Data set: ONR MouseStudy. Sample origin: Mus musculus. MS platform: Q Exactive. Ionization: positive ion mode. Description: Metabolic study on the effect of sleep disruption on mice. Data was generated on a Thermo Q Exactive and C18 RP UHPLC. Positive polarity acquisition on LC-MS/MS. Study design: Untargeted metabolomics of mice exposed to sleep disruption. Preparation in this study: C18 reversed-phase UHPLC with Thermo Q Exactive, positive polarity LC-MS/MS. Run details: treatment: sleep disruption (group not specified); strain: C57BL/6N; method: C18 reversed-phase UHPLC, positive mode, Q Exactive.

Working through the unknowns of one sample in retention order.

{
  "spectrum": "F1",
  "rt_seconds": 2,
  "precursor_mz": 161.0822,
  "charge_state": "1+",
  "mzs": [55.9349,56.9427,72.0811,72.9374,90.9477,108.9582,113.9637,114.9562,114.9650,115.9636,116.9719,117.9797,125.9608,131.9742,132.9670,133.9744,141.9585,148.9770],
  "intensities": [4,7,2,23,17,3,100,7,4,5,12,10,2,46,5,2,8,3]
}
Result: Reads as inorganic or metal-containing ion. (p = 0.80)

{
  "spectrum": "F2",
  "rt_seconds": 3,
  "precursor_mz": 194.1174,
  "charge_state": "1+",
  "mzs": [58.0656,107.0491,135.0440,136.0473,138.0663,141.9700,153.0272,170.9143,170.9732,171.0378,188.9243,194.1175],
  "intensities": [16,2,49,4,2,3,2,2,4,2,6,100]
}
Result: Ion C11H16NO2+, likely [M+H]+ of C11H15NO2; structure open. A better scan would help confirm this. (p = 0.88).
Fragment ions: 58.0656 = C3H8N+; 107.0491 = C7H7O+ (C4H9NO lost); 135.0440 = C8H7O2+ (C3H9N lost); 194.1175 = C11H16NO2+ (precursor)
Candidates for C11H15NO2 [M+H]+, with the chance of each: Butyl 4-aminobenzoate, CCCCOC(=O)c1ccc(N)cc1 23%; 1,3-Benzodioxolylbutanamine, CCC(N)Cc1ccc2c(c1)OCO2 3%; CNC(C)Cc1cccc(C(=O)O)c1 (in silico) 3%; something else 71%

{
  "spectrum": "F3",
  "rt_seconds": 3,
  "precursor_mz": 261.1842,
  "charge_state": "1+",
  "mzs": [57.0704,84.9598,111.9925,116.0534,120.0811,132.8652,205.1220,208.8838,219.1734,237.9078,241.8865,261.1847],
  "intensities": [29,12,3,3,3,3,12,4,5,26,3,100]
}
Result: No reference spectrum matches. Formula: undetermined. Mass differences fit C2H2O to 219.1734, C4H8 to 205.1220. By mass alone: 57.0704 C4H9+.

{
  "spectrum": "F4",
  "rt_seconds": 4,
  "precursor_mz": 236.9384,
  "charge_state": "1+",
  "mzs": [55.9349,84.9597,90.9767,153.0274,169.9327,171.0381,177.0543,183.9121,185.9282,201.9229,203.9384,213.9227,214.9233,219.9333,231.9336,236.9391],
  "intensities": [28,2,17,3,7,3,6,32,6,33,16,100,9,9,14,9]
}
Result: Reads as inorganic or metal-containing ion. (p = 0.80)

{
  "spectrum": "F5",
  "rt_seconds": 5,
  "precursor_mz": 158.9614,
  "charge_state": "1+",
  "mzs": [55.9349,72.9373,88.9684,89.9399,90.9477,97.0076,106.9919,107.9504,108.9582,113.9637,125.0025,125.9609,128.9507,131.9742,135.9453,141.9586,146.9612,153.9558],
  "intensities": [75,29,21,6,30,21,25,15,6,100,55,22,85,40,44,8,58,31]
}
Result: Reads as inorganic or metal-containing ion. (p = 0.80)

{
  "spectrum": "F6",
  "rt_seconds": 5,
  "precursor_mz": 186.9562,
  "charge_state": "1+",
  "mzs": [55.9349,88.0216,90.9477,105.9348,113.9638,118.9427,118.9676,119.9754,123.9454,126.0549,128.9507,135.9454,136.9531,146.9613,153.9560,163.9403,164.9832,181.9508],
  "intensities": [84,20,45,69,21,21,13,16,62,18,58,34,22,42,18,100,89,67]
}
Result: Reads as inorganic or metal-containing ion. (p = 0.80)

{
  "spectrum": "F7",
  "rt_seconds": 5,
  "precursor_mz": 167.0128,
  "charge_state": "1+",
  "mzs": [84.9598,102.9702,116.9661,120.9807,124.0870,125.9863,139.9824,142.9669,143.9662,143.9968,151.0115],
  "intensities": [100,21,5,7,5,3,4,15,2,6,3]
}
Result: Reads as calcium adduct ion (CaC5H7N2O2+). (p = 0.86)

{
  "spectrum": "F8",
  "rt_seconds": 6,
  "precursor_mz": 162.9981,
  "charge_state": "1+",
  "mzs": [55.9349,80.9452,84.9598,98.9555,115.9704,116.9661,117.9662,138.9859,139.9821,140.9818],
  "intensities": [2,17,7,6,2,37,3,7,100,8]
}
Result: Reads as inorganic or metal-containing ion. (p = 0.80)

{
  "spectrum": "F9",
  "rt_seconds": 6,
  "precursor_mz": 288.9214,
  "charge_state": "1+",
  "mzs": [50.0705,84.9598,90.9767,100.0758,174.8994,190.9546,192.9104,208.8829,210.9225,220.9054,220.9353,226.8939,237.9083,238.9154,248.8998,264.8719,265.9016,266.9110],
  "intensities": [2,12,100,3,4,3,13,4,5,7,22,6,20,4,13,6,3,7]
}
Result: Reads as inorganic or metal-containing ion. (p = 0.80)

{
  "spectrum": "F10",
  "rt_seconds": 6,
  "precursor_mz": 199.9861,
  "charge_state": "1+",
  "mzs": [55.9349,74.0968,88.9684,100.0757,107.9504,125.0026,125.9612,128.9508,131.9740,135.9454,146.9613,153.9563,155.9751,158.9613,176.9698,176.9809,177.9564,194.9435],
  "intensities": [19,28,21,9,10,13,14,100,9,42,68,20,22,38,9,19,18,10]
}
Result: Reads as inorganic or metal-containing ion. (p = 0.80)

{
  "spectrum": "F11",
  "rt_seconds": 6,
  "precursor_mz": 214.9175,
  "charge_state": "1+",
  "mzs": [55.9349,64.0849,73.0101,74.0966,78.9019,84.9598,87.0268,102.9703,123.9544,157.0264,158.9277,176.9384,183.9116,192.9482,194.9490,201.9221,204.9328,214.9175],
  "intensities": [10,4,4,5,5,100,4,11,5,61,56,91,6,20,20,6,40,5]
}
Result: Reads as inorganic or metal-containing ion. (p = 0.80)

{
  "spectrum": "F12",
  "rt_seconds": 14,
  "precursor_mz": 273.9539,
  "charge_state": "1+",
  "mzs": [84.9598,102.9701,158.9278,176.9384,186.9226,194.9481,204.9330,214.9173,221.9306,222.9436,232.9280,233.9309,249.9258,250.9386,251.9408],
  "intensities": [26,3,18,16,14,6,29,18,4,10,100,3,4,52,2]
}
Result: Reads as inorganic or metal-containing ion. (p = 0.80)

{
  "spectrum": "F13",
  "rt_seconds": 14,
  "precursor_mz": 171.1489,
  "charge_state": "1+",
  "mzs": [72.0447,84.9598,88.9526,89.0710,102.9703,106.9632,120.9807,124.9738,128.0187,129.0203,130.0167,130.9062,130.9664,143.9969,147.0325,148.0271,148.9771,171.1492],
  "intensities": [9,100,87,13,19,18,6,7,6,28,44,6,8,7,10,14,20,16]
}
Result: Ion formula C9H19N2O+; adduct and structure open. A better scan would help confirm this. Much of the strong signal is not assigned to this ion.

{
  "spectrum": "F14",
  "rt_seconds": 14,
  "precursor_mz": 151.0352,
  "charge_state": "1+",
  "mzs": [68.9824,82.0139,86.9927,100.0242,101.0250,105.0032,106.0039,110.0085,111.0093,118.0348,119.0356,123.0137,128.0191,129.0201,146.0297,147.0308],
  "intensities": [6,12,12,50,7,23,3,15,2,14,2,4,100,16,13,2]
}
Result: Reads as magnesium adduct ion (MgC5H7N2O2+). (p = 0.79)

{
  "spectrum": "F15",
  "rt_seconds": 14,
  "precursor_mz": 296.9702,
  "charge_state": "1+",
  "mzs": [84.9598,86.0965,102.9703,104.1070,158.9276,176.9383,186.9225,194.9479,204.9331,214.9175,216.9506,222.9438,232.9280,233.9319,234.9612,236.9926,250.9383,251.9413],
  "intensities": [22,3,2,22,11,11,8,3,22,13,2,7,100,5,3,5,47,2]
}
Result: Reads as inorganic or metal-containing ion. (p = 0.80)

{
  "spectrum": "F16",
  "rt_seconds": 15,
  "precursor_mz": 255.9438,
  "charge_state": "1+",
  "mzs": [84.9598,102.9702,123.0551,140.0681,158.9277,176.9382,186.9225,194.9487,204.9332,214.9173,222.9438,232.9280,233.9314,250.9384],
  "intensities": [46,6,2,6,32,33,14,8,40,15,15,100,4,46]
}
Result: Reads as inorganic or metal-containing ion. (p = 0.80)

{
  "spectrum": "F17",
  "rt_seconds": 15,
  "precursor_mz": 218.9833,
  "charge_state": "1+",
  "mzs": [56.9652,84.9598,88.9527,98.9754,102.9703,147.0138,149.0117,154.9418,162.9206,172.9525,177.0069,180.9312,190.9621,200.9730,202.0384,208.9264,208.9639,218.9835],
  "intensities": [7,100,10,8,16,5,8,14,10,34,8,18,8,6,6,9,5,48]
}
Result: Tentative composition C7H4N2NaO3S+. This spectrum alone may not be enough to confirm it. (p = 0.69)

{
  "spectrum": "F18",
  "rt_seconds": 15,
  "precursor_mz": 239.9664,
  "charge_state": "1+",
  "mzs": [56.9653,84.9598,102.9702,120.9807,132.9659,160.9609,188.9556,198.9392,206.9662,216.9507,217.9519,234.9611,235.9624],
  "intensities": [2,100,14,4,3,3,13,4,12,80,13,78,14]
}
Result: Reads as inorganic or metal-containing ion. (p = 0.80)

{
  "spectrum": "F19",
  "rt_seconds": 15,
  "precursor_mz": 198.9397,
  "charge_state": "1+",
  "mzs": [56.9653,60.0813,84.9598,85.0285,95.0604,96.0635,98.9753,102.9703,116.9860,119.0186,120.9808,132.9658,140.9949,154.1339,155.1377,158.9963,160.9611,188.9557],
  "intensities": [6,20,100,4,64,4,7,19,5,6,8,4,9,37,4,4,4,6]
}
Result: Reads as inorganic or metal-containing ion. A better scan would help confirm this. (p = 0.78)

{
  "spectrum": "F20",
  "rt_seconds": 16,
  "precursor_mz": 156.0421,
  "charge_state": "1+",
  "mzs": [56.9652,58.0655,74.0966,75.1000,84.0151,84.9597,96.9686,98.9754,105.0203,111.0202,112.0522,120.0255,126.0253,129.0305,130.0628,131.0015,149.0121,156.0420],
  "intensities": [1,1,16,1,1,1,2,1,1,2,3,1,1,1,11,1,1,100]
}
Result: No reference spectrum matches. Formula: undetermined. Mass differences fit CO2 to 112.0522, CH3NO to 111.0202, C3H9N to 96.9686.

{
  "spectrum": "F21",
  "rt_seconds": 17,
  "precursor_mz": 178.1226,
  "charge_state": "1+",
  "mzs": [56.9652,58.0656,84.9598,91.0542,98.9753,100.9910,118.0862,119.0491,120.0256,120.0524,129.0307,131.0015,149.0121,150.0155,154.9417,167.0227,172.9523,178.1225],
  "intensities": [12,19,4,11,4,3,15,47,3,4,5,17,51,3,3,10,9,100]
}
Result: Tentative composition C11H16NO+. A better scan would help confirm this.

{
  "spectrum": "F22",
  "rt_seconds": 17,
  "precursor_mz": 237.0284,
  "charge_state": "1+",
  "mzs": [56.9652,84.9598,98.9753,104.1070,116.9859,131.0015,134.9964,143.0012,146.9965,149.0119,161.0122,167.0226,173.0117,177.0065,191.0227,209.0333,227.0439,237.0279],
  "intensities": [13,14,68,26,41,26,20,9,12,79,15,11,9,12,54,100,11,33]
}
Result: Reads as calcium adduct ion (CaC6H13O7+). (p = 0.93)

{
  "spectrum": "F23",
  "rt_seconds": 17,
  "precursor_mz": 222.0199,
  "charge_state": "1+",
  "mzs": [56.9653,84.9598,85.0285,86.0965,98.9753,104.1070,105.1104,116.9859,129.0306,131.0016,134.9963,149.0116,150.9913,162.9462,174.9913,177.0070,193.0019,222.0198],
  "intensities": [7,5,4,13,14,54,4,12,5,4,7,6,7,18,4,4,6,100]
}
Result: Tentative composition C5H13KNO4S+. Another ion of the same compound would help confirm this.

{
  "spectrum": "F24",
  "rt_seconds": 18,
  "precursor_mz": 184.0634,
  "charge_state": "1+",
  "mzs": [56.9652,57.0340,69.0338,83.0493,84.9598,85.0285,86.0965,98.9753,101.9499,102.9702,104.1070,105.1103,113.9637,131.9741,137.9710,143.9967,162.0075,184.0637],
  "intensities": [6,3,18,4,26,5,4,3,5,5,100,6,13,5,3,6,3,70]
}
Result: Tentatively choline sulfate, C[N+](C)(C)CCOS(=O)(=O)[O-] (C5H13NO4S, [M+H]+). (p = 0.64).
Fragment ions: 69.0338 = C4H5O+; 83.0493 = C5H7O+; 85.0285 = C4H5O2+ (CH9NO2S lost); 86.0965 = C5H12N+ (H2O4S lost); 104.1070 = C5H14NO+ (SO3 lost); 184.0637 = C5H14NO4S+ (precursor)
Candidates for C5H13NO4S [M+H]+, with the chance of each: choline sulfate, C[N+](C)(C)CCOS(=O)(=O)[O-] 64%; something else 36%

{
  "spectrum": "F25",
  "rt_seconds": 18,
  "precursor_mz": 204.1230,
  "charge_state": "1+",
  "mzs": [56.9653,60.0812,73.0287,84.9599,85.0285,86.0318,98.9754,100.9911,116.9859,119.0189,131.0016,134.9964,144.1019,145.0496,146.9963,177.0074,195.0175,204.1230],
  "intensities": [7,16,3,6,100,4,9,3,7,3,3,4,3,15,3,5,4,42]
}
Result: Ion formula C9H18NO4+; adduct and structure open. A better scan would help confirm this. (p = 0.98).
Fragment ions: 60.0812 = C3H10N+; 85.0285 = C4H5O2+; 145.0496 = C6H9O4+ (C3H9N lost); 204.1230 = C9H18NO4+ (precursor)
